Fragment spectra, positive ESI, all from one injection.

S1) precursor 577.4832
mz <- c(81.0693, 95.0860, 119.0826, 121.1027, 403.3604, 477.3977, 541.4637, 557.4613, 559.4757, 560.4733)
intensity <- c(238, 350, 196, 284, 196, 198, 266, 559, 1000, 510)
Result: Tentative composition C36H65O5+. Retention time: 448 s.

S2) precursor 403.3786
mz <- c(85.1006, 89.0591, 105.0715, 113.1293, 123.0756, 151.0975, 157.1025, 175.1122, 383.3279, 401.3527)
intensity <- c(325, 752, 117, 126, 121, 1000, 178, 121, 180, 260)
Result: Likely formula C24H50O4 ([M+H]+, ion C24H51O4+). Retention time: 441 s.

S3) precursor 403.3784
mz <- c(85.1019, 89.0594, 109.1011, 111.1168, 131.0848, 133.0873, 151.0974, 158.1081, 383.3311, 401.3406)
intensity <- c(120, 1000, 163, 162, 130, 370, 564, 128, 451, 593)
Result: Likely formula C24H50O4 ([M+H]+, ion C24H51O4+). Retention time: 443 s.

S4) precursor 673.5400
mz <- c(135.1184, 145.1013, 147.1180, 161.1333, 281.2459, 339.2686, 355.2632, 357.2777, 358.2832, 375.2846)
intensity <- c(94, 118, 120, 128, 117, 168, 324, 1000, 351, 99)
ann <- c(NA, "C11H13+", NA, "C12H17+", "C18H33O2+", "C24H35O+", "C24H35O2+", "C24H37O2+", NA, NA)
Result: Tentative composition C42H73O6+. Confidence 0.55. Retention time: 441 s.
Chance of each structure for C42H72O6 [M+H]+: CCCCCCC(O)CC=CCCCCCCCC(=O)OC1CCC2(C)C(CCC3C2CC(O)C2(C)C(C(C)CCC(=O)O)CCC32)C1 (in silico): 7%; CCCCCCC(O)CC=CCCCCCCCC(=O)OC1CCC2(C)C(C1)CC(O)C1C2CCC2(C)C(C(C)CCC(=O)O)CCC12 (in silico): 4%; not listed: 89%

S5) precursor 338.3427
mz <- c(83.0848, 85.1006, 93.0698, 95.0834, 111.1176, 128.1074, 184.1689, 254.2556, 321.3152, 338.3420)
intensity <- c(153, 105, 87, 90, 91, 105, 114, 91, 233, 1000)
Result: Ion formula C22H44NO+; adduct and structure open. Retention time: 441 s.

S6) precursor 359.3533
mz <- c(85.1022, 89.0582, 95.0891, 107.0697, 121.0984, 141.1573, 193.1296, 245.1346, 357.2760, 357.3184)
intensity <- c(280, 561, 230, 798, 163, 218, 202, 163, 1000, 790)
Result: Ion formula C22H47O3+; adduct and structure open. A better scan would help confirm this. Much of the strong signal is not assigned to this ion. Retention time: 450 s.

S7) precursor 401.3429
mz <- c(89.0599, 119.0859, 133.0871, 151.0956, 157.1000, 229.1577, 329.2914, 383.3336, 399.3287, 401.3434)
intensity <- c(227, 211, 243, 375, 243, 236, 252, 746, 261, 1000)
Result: Tentative composition C27H45O2+. Retention time: 444 s.

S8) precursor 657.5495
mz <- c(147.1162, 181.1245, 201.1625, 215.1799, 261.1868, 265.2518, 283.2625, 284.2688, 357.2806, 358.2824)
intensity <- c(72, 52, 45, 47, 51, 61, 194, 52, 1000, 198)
ann <- c("C11H15+", NA, "C15H21+", "C16H23+", NA, "C18H33O+", "C18H35O2+", NA, "C24H37O2+", NA)
Result: Likely formula C42H72O5 ([M+H]+, ion C42H73O5+). Confidence 0.81. Retention time: 450 s.
Chance of each structure for C42H72O5 [M+H]+: CCCCCCCCC=CCCCCCCCC(=O)OC1CCC2(C)C(CCC3C2CC(O)C2(C)C(C(C)CCC(=O)O)CCC32)C1: 30%; CCCCCCCCC=CCCCCCCCC(=O)OC1CCC2(C)C(C1)CC(O)C1C2CCC2(C)C(C(C)CCC(=O)O)CCC12 (in silico): 7%; not listed: 63%

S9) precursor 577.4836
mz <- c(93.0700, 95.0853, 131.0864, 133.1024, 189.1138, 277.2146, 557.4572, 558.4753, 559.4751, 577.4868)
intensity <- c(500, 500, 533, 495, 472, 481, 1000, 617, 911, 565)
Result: Low-mass fragments fit 95.0853 C7H11+, 93.0700 C7H9+. Retention time: 449 s.

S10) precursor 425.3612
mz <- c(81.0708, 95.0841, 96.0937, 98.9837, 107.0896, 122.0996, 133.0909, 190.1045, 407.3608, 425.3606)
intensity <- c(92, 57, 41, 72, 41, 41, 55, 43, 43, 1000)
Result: Tentative composition C24H50NaO4+. Another ion of the same compound would help confirm this. Retention time: 444 s.

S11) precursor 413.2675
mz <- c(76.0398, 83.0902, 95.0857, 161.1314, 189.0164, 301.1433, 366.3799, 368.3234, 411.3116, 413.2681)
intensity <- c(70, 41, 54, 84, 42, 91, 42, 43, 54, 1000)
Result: Ion formula C24H38NaO4+; adduct and structure open. A better scan would help confirm this. Retention time: 439 s.

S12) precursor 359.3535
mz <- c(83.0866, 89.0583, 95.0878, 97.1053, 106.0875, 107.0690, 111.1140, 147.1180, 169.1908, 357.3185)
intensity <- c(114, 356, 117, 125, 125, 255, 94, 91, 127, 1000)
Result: Ion formula C22H47O3+; adduct and structure open. A better scan would help confirm this. Much of the strong signal is not assigned to this ion. Retention time: 449 s.

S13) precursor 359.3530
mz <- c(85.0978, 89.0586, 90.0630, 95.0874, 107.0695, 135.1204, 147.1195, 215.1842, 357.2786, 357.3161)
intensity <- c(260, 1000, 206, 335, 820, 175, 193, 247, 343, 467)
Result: Ion formula C22H47O3+; adduct and structure open. A better scan would help confirm this. Retention time: 451 s.

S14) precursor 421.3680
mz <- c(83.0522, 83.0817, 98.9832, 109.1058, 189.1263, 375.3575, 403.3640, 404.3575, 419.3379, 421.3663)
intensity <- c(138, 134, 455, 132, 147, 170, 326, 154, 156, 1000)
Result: Likely formula C27H48O3 ([M+H]+, ion C27H49O3+). Much of the strong signal is not assigned to this ion. Retention time: 445 s.

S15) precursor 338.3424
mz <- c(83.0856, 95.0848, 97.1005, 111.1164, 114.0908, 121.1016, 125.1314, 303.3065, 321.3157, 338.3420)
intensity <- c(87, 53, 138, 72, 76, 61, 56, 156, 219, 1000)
ann <- c("C6H11+", "C7H11+", "C7H13+", "C8H15+", "C6H12NO+", "C9H13+", NA, NA, "C22H41O+ loss of NH3", "precursor")
Result: A weak lead: FA 22:1 amide, C22H43NO, [M+H]+. Confidence 0.51. Retention time: 442 s.

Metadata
Organism: Homo sapiens
MS platform: maXis
Extract: 90% ethanol
Method: RP C18 LC-MS/MS positive, maXis qTOF
Material: feces (swab extract)
Data set: AMG 500 antibiotics 09222016
